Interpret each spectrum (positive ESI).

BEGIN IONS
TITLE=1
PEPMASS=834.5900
146.9816 38 C2H5NaO4P+
184.0733 3
469.2683 1
491.2523 3
629.5491 22
651.5306 100
775.5228 58 C43H77NaO8P+ (C3H9N lost)
834.5974 34 C46H86NNaO8P+ (precursor)
END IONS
Tentative composition C46H86NNaO8P+. Class: Glycerophospholipids. RT = 21.5 min

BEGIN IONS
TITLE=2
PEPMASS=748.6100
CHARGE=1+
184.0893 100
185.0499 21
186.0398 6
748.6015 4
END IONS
Tentative composition C42H85NO7P+. The selected precursor is its M+2 isotope peak. RT = 21.6 min

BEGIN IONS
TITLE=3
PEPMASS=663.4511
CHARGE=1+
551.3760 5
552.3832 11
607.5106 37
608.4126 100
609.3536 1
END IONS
[M+H]+ of C42H63O4P, probably Tris(2,4-di-tert-butylphenyl)phosphate, CC(C)(C)c1ccc(OP(=O)(Oc2ccc(C(C)(C)C)cc2C(C)(C)C)Oc2ccc(C(C)(C)C)cc2C(C)(C)C)c(C(C)(C)C)c1. A better scan would help confirm this. RT = 21.2 min.
Chance of each structure for C42H63O4P [M+H]+: 0.78 Tris(2,4-di-tert-butylphenyl)phosphate, CC(C)(C)c1ccc(OP(=O)(Oc2ccc(C(C)(C)C)cc2C(C)(C)C)Oc2ccc(C(C)(C)C)cc2C(C)(C)C)c(C(C)(C)C)c1; 0.22 other

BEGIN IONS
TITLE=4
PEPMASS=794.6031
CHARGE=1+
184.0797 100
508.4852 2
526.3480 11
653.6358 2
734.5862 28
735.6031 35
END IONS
Tentative composition C46H85NO7P+. A better scan would help confirm this. RT = 21.6 min

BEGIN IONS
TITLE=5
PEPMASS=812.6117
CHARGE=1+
184.0426 100
185.0652 6
186.1146 1
520.4422 1
550.3832 2
628.6919 2
631.7893 2
649.7137 1
671.6862 1
751.5967 6 C43H85NaO6P+ (CH3NO2 lost)
752.5911 24 C42H84NNaO6P+ (C2H4O2 lost)
753.5939 3
END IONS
Tentative composition C44H88NNaO8P+. Class: Glycerophospholipids. A better scan would help confirm this. RT = 21.0 min

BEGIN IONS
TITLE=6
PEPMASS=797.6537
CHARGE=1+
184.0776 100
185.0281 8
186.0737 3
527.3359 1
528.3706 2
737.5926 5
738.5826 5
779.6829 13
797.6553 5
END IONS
Tentative composition C46H90N2O6P+. A better scan would help confirm this. RT = 21.6 min

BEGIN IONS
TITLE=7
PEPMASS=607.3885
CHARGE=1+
383.1404 2
439.2021 24 C26H32O4P+
495.2647 100 C30H40O4P+
551.3279 27 C34H48O4P+ (C4H8 lost)
607.3908 2 C38H56O4P+ (precursor)
END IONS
Ion C38H56O4P+, likely [M+H]+ of C38H55O4P; structure open. RT = 21.2 min.
Chance of each structure for C38H55O4P [M+H]+: 0.16 CC(C)(C)c1ccc(OP(=O)(Oc2ccc(C(C)(C)C)cc2C(C)(C)C)Oc2ccc(C(C)(C)C)cc2C(C)(C)C)cc1 (in silico); 0.04 (2-tert-butylphenyl) bis(2,4-ditert-butylphenyl) phosphate, CC(C)(C)c1ccc(OP(=O)(Oc2ccccc2C(C)(C)C)Oc2ccc(C(C)(C)C)cc2C(C)(C)C)c(C(C)(C)C)c1; 0.80 other

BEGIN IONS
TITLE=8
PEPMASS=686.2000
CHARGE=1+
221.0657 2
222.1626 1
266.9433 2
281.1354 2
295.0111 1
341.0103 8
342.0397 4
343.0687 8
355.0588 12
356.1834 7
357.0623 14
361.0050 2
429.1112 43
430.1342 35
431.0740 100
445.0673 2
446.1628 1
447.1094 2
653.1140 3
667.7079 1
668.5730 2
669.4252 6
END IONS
Reads as siloxane background ion. A better scan would help confirm this. RT = 21.8 min

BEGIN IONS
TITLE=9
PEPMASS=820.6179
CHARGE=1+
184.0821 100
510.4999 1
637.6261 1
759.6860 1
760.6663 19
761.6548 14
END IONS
Tentative composition C48H87NO7P+. A better scan would help confirm this. RT = 21.3 min

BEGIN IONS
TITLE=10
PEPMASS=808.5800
94.9526 1
127.9172 2
146.9815 56 C2H5NaO4P+
184.0729 2
184.8121 2
311.6624 1
357.8010 2
465.2355 3
495.5889 2
502.3255 3
576.0004 2
600.8924 2
603.5333 30
625.5147 100
717.7028 2
724.2890 1
749.5086 63 C41H75NaO8P+ (C3H9N lost)
808.5824 37 C44H84NNaO8P+ (precursor)
END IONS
Tentative composition C44H84NNaO8P+. RT = 20.9 min

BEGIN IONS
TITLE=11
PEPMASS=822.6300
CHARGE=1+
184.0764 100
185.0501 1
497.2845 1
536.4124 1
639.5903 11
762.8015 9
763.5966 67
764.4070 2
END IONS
Tentative composition C48H89NO7P+. A better scan would help confirm this. RT = 21.7 min

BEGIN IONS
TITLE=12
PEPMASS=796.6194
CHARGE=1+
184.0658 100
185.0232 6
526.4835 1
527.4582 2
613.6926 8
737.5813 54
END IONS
Tentative composition C46H87NO7P+. RT = 21.5 min

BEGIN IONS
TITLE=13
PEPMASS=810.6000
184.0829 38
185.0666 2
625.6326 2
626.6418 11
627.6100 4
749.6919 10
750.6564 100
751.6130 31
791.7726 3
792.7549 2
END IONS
Tentative composition C46H85NO8P+. A better scan would help confirm this. Some main peaks are unassigned, so the spectrum may be mixed. RT = 21.1 min

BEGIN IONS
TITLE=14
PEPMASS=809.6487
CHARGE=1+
184.1100 61 C6H19NO3P+
625.6053 11
626.6483 8
749.6542 100
750.6234 61 C46H87O5P+•
791.7731 13
END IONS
Tentative composition C47H90N2O6P+. A better scan would help confirm this. RT = 21.2 min

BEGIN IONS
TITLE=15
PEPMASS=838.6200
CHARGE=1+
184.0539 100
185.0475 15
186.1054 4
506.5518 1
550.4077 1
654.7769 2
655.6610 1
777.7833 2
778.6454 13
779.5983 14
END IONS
Tentative composition C48H87NO8P+. The selected precursor is its M+2 isotope peak. RT = 21.4 min

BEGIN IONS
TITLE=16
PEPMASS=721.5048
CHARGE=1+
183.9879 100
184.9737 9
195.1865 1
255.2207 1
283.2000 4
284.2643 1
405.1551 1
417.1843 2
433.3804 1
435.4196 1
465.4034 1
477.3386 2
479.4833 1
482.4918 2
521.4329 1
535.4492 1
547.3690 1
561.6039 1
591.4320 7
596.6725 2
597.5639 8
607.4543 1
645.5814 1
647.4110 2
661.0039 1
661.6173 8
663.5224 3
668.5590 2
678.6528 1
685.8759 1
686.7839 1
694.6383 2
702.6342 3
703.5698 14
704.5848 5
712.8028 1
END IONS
Tentative composition C38H73O12+. A better scan would help confirm this. Some main peaks are unassigned, so the spectrum may be mixed. RT = 21.7 min

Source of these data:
Mass spectrometer: LTQ Velos ETD
Run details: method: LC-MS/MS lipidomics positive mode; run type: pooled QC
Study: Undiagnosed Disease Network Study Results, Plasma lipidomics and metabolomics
